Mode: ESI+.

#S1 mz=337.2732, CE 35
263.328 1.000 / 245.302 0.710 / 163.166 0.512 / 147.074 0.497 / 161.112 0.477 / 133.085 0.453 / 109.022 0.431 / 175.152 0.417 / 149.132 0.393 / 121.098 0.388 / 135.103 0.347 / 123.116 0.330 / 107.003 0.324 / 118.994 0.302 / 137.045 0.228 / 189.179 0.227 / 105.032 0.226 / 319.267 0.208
Ion formula probably C21H37O3+. Some main peaks are unassigned, so the spectrum may be mixed. RT 84.1 min.

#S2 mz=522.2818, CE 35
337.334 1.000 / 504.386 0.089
Tentatively the lipid LPS 18:2 (C24H44NO9P, [M+H]+). This scan alone may not settle the call. RT 84.0 min.

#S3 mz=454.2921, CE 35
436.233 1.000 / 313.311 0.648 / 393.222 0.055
Ion formula probably C21H45NO7P+. Some main peaks are unassigned, so the spectrum may be mixed. RT 84.1 min.

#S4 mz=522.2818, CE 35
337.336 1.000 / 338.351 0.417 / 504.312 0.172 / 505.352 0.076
Ion formula probably C24H45NO9P+. This scan alone may not settle the call. RT 84.0 min.

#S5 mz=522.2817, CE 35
337.345 1.000 [C23H45O+] / 504.375 0.091 / 503.585 0.039
Ion formula probably C24H45NO9P+. This scan alone may not settle the call. RT 84.1 min.

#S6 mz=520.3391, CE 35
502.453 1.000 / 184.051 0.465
Ion formula probably C26H51NO7P+. This scan alone may not settle the call. Some main peaks are unassigned, so the spectrum may be mixed. RT 84.0 min.

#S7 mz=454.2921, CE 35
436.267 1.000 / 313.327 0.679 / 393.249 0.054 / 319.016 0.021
Ion formula probably C21H45NO7P+. Some main peaks are unassigned, so the spectrum may be mixed. RT 84.1 min.

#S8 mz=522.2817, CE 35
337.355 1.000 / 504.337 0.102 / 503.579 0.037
Ion formula probably C24H45NO9P+. This scan alone may not settle the call. Some main peaks are unassigned, so the spectrum may be mixed. RT 84.1 min.

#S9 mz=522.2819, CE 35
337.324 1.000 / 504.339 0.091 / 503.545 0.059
Ion formula probably C24H45NO9P+. This scan alone may not settle the call. Some main peaks are unassigned, so the spectrum may be mixed. RT 84.0 min.

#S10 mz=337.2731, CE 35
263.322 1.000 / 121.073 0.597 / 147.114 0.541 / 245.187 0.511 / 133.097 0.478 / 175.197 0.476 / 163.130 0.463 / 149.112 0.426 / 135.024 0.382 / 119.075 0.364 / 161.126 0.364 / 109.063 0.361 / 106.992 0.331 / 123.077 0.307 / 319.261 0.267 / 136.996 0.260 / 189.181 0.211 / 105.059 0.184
Ion formula probably C21H37O3+. Some main peaks are unassigned, so the spectrum may be mixed. RT 84.0 min.

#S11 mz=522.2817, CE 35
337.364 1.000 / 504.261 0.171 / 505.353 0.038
Ion formula probably C24H45NO9P+. This scan alone may not settle the call. Some main peaks are unassigned, so the spectrum may be mixed. RT 84.1 min.

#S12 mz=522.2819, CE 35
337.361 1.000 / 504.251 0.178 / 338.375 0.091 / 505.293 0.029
Ion formula probably C24H45NO9P+. This scan alone may not settle the call. Some main peaks are unassigned, so the spectrum may be mixed. RT 84.1 min.

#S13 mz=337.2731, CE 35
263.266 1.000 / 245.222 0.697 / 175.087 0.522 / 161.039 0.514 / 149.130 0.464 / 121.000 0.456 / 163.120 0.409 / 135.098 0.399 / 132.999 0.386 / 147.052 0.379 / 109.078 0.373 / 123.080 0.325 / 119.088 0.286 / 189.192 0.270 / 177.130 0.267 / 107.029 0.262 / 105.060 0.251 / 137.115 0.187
Ion formula probably C21H37O3+. Some main peaks are unassigned, so the spectrum may be mixed. RT 84.1 min.

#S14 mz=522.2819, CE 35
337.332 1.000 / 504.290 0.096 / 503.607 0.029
Ion formula probably C24H45NO9P+. This scan alone may not settle the call. RT 84.1 min.

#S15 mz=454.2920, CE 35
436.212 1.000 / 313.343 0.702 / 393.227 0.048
Ion formula probably C21H45NO7P+. Some main peaks are unassigned, so the spectrum may be mixed. RT 84.0 min.

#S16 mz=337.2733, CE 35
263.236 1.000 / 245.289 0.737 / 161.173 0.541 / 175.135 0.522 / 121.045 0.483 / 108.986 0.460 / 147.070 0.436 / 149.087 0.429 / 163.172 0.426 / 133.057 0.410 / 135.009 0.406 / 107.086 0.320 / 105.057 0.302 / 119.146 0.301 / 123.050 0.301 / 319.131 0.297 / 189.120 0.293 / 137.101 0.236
Ion formula probably C21H37O3+. Some main peaks are unassigned, so the spectrum may be mixed. RT 84.0 min.

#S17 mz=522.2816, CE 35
337.312 1.000 [C22H41O2+] / 504.463 0.094 / 184.015 0.021
Ion formula probably C24H45NO9P+. This scan alone may not settle the call. RT 84.0 min.

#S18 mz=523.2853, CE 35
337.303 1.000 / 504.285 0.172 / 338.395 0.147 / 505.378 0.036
Ion formula probably C24H45NO9P+. The selected precursor is its M+1 isotope peak. RT 84.1 min.

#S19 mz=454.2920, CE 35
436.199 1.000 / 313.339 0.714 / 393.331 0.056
Ion formula probably C21H45NO7P+. Some main peaks are unassigned, so the spectrum may be mixed. RT 84.0 min.

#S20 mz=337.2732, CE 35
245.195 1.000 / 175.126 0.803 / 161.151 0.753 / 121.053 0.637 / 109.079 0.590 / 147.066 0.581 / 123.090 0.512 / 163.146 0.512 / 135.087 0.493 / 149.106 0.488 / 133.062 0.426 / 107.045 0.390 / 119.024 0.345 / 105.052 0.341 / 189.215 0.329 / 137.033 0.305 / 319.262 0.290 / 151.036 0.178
Ion formula probably C21H37O3+. This scan alone may not settle the call. Some main peaks are unassigned, so the spectrum may be mixed. RT 84.0 min.

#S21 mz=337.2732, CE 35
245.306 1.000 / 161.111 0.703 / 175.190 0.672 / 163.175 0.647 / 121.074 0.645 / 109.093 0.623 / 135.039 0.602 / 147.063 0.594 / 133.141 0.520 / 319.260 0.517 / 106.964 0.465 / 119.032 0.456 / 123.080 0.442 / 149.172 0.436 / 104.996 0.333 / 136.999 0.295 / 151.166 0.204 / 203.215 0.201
Ion formula probably C21H37O3+. Some main peaks are unassigned, so the spectrum may be mixed. RT 84.1 min.

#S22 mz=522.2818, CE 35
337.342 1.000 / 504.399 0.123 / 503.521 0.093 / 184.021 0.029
Ion formula probably C24H45NO9P+. This scan alone may not settle the call. Some main peaks are unassigned, so the spectrum may be mixed. RT 83.9 min.

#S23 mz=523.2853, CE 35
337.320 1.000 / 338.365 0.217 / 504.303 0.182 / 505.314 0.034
Ion formula probably C24H45NO9P+. The selected precursor is its M+1 isotope peak. RT 84.0 min.

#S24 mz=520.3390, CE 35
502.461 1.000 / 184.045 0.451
Ion formula probably C26H51NO7P+. Some main peaks are unassigned, so the spectrum may be mixed. RT 84.0 min.

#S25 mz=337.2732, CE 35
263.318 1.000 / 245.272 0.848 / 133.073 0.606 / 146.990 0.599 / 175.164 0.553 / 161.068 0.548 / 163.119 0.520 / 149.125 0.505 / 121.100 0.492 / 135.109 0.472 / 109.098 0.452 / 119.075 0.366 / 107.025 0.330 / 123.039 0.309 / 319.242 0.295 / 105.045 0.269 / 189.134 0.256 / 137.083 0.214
Ion formula probably C21H37O3+. This scan alone may not settle the call. Some main peaks are unassigned, so the spectrum may be mixed. RT 84.0 min.

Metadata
Listed for the study as a whole: Petroselinum crispum, blank sample
Acquired on: LTQ-FT (Thermo Fisher Scientific)
Sample metadata: tissue: root; cultivar: Paramount; organism: Petroselinum crispum; treatment: cultivation shelf grown, 34S labeled
Project: LC-MS analysis of parsley
